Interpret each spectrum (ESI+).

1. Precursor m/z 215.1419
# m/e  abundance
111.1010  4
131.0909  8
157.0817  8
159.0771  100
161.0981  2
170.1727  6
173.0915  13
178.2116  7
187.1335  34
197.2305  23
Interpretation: Tentative composition C15H19O+. Much of the strong signal is not assigned to this ion. Retention 2127 s.

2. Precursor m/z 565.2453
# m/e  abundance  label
159.0800  12  C11H11O+
213.1632  8  C16H21+
215.1424  35  C15H19O+
223.0512  77  C11H12O3P+
241.0617  10  C11H14O4P+
271.2049  41  C19H27O+
279.1137  67  C15H20O3P+
297.1241  9  C15H22O4P+
335.1759  22  C19H28O3P+
377.0901  13  C15H23O7P2+
397.0591  14  C17H19O7P2+
453.1210  65  C21H27O7P2+
509.1841  100  C25H35O7P2+ (C4H8 lost)
565.2462  37  C29H43O7P2+ (precursor)
Interpretation: Tentative composition C29H43O7P2+. Estimated probability 0.58. Retention 2097 s.

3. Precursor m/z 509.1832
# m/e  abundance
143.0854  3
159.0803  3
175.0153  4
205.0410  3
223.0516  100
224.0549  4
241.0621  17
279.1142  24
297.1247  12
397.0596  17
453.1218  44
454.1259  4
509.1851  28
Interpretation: Reads as metal adduct ion. Estimated probability 0.66. Retention 2103 s.

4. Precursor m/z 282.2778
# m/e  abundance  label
95.0854  10  C7H11+
97.1011  17  C7H13+
100.0755  7  C5H10NO+
109.1010  9  C8H13+
111.1167  11  C8H15+
114.0911  12  C6H12NO+
121.1010  9  C9H13+
128.1067  10  C7H14NO+
135.1166  14  C10H15+
149.1322  12  C11H17+
163.1478  8
247.2415  36  C18H31+ (H2O + NH3 lost)
265.2520  34  C18H33O+ (NH3 lost)
282.2786  100  C18H36NO+ (precursor)
Interpretation: Tentatively the lipid FA 18:1 amide (C18H35NO, [M+H]+). Estimated probability 0.50. Retention 2138 s.

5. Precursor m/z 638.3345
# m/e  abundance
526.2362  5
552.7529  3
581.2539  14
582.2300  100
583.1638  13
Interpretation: Tentative composition C33H54NO7P2+. This ion alone may not settle the call. Much of the strong signal is not assigned to this ion. Retention 2156 s.

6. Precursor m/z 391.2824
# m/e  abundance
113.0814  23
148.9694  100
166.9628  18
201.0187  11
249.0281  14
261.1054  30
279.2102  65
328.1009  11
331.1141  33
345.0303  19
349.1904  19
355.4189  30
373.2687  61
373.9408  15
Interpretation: Tentative composition C24H39O4+. Much of the strong signal is not assigned to this ion. Retention 2183 s.

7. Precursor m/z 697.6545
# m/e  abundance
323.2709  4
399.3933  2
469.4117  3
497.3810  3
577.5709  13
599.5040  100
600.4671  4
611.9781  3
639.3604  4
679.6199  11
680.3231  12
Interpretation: Ion formula C44H86N2NaO2+; adduct and structure open. This ion alone may not settle the call. Much of the strong signal is not assigned to this ion. Retention 2187 s.

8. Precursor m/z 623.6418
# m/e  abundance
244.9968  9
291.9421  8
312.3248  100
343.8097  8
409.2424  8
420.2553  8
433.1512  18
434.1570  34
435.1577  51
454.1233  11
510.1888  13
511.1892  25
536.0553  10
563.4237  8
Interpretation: Tentative composition C40H83N2O2+. Retention 2158 s.

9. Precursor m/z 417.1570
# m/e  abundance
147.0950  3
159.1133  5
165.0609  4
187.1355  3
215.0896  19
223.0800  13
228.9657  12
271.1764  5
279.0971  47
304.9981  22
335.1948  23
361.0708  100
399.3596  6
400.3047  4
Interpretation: Tentative composition C19H31O6P2+. A better scan would help confirm this. Much of the strong signal is not assigned to this ion. Retention 2149 s.

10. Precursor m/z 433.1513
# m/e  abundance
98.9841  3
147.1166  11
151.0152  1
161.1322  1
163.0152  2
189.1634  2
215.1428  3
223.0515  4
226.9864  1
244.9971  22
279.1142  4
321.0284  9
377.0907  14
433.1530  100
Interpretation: Mass differences fit C4H8 to 377.0907. By mass alone: 161.1322 C12H17+, 147.1166 C11H15+. Tentative formulas, best first: C19H31O7P2+, score 0.23. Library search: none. Retention 2117 s.

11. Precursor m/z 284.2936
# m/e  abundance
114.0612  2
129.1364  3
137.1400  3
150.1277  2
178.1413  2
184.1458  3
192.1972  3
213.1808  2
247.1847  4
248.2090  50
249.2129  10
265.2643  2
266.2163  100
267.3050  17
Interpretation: Tentative composition C18H38NO+. Much of the strong signal is not assigned to this ion. Retention 2132 s.

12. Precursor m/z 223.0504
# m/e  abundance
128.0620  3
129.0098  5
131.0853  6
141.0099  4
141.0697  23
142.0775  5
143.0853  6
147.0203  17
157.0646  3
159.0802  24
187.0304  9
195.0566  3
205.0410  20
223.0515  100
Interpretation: Mass differences fit H2O to 205.0410, CO to 195.0566, 2 H2O to 187.0304. Tentative formulas, best first: C12H12ClO2+, score 0.89. Assuming C12H12ClO2+: fragment formulas: 205.0410 C12H10ClO+, 195.0566 C11H12ClO+, 187.0304 C12H8Cl+, 159.0802 C11H11O+, 157.0646 C11H9O+, 147.0203 C6H8ClO2+, 143.0853 C11H11+, 141.0697 C11H9+, 141.0099 C7H6ClO+, 131.0853 C10H11+, 129.0098 C6H6ClO+. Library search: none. Retention 2117 s.

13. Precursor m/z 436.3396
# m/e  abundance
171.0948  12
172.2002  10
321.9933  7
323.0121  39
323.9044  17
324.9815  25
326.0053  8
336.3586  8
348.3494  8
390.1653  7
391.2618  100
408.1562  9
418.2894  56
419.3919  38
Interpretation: Tentative composition C26H46NO4+. Much of the strong signal is not assigned to this ion. Retention 2142 s.

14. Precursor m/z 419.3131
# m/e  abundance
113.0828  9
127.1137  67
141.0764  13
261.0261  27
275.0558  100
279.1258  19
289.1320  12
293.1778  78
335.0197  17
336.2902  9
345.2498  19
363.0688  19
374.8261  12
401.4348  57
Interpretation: Tentative composition C26H43O4+. A better scan would help confirm this. Much of the strong signal is not assigned to this ion. Retention 2143 s.

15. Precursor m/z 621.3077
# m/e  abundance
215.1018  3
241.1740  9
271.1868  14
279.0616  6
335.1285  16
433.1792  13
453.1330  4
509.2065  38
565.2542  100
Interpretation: Ion formula C33H51O7P2+; adduct and structure open. A better scan would help confirm this. Much of the strong signal is not assigned to this ion. Retention 2155 s.

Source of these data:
Organism: Mus musculus
Mass spectrometer: LTQ Orbitrap Velos
Method: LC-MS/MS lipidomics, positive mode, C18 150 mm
Time: 6 days
Strain: C57BL/6J
Treatment: mock (PBS)
Material: brain cortex
Extract: MPLEx chloroform/methanol, lipid phase
Study: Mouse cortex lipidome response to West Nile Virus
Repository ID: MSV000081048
